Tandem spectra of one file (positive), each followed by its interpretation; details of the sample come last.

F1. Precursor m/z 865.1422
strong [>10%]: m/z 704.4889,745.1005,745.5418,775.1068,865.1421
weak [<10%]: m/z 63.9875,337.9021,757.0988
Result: Best ion formula, uncertain: C38H34NaO22+. This ion alone may not settle the call. It comes off at 1.9 min.

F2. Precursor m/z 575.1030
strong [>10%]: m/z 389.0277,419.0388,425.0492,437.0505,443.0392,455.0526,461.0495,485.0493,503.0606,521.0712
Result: Losses from the precursor: 3 H2O to 521.0712. It comes off at 1.9 min.

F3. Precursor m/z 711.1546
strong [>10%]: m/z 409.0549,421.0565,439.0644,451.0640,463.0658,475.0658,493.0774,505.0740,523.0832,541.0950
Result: C34H31O17+; most likely C34H30O17 as [M+H]+. No structure assigned. It comes off at 1.9 min.
Annotated peaks: 493.0774 C25H17O11+ | 475.0658 C25H15O10+ | 463.0658 C24H15O10+ | 439.0644 C22H15O10+ | 421.0565 C22H13O9+ | 409.0549 C21H13O9+

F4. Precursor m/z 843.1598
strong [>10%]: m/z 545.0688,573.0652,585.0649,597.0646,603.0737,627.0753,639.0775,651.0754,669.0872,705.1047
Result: Best ion formula, uncertain: C38H35O22+. It comes off at 2.6 min.

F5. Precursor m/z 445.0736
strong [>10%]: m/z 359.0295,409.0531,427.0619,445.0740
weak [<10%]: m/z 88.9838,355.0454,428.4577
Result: Ion formula C19H18NaO11+; adduct and structure open. This ion alone may not settle the call. It comes off at 3.0 min.

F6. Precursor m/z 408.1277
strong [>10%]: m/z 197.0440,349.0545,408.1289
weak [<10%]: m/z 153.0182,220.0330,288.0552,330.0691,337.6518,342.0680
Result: C19H22NO9+; most likely C19H22NO9 as [M]+. No structure assigned. Likely class: Depsides and depsidones. It comes off at 3.1 min.
Annotated peaks: 408.1289 C19H22NO9+ (precursor) | 349.0545 C16H13O9+ | 197.0440 C9H9O5+ | 153.0182 C7H5O4+
Ranked candidates for C19H22NO9 [M]+: C[N+](C)(C)CCOC(=O)c1cc(O)c(O)c(OC(=O)c2cc(O)c(O)c(O)c2)c1 (in silico) 0.12 | C[N+](C)(C)CCOC(=O)c1cc(O)c(OC(=O)c2cc(O)c(O)c(O)c2)c(O)c1 (in silico) 0.06 | none of these 0.82

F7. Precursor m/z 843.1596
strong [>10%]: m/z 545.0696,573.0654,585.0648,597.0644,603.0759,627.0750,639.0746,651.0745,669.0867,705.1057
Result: Best ion formula, uncertain: C38H35O22+. It comes off at 3.2 min.

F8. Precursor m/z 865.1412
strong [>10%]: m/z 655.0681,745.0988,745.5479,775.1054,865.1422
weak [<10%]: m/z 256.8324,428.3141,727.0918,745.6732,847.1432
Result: Best ion formula, uncertain: C38H34NaO22+. It comes off at 3.2 min.

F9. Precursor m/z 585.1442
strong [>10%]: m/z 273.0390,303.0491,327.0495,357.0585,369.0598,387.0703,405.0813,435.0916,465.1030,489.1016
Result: Tentatively O=c1c2cc(O)c(OC3OC(CO)C(O)C(O)C3O)cc2oc2cc(O)c(C3OC(CO)C(O)C(O)C3O)c(O)c12 or a related isomer (C25H28O16, [M+H]+). Likely class: Benzopyrans. It comes off at 3.3 min.
Annotated peaks: 489.1016 C23H21O12+ | 465.1030 C21H21O12+ | 435.0916 C20H19O11+ | 405.0813 C19H17O10+ | 387.0703 C19H15O9+ | 327.0495 C17H11O7+ | 303.0491 C15H11O7+ | 273.0390 C14H9O6+
Ranked candidates for C25H28O16 [M+H]+: Neomangiferin, O=c1c2cc(OC3OC(CO)C(O)C(O)C3O)c(O)cc2oc2cc(O)c(C3OC(CO)C(O)C(O)C3O)c(O)c12 0.14 | O=c1c2cc(O)c(OC3OC(CO)C(O)C(O)C3O)cc2oc2cc(O)c(C3OC(CO)C(O)C(O)C3O)c(O)c12 0.06 | none of these 0.80

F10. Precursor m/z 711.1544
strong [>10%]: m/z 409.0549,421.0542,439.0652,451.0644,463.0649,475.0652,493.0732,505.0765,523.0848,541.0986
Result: C34H31O17+; most likely C34H30O17 as [M+H]+. No structure assigned. It comes off at 3.5 min.
Annotated peaks: 541.0986 C26H21O13+ | 505.0765 C26H17O11+ | 475.0652 C25H15O10+ | 463.0649 C24H15O10+ | 451.0644 C23H15O10+ | 439.0652 C22H15O10+ | 421.0542 C22H13O9+ | 409.0549 C21H13O9+

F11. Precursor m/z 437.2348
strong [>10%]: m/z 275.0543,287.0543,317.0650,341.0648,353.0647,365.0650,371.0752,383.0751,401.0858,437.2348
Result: Ion formula C18H38NaO10+; adduct and structure open. This ion alone may not settle the call. Some main peaks are unassigned, so the spectrum may be mixed. It comes off at 3.9 min.

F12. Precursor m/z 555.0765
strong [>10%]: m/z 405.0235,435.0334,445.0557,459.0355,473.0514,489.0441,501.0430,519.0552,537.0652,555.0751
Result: Losses from the precursor: H2O to 537.0652, 2 H2O to 519.0552. It comes off at 4.1 min.

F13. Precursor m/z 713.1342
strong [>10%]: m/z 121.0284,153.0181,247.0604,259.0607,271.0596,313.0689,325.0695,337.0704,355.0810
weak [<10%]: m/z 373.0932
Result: Tentatively O=C(OC1C(c2c(O)cc(O)c(C(=O)c3ccc(O)cc3)c2O)OC(CO)C(O)C1OC(=O)c1cc(O)c(O)c(O)c1)c1cc(O)c(O)c(O)c1 or a related isomer (C33H28O18, [M+H]+). Likely class: Organooxygen compounds. It comes off at 4.3 min.
Annotated peaks: 355.0810 C19H15O7+ | 337.0704 C19H13O6+ | 325.0695 C18H13O6+ | 271.0596 C15H11O5+ | 259.0607 C14H11O5+ | 247.0604 C13H11O5+ | 153.0181 C7H5O4+ | 121.0284 C7H5O2+

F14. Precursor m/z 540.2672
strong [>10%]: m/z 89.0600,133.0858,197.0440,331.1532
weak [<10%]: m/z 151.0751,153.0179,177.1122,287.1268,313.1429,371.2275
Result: Small ions: 133.0858 C6H13O3+, 89.0600 C4H9O2+. Tentative formulas, best first: C27H39N3NaO7+ (93% of fragment height). It comes off at 4.5 min.

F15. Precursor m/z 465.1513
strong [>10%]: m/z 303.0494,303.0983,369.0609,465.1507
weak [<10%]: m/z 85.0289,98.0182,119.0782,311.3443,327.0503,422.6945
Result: Best ion formula, uncertain: C24H26NaO8+. It comes off at 4.6 min.
Annotated peaks: 465.1507 C24H26NaO8+ (precursor) | 327.0503 C17H11O7+ | 303.0983 C18H16NaO3+ | 303.0494 C15H11O7+ | 85.0289 C4H5O2+

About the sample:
Sample origin: Mangifera indica
Instrument: Orbitrap Fusion
Material: stem
Setting: botanical garden, adult live plants
Project: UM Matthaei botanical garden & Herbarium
Tags: Plant peptides
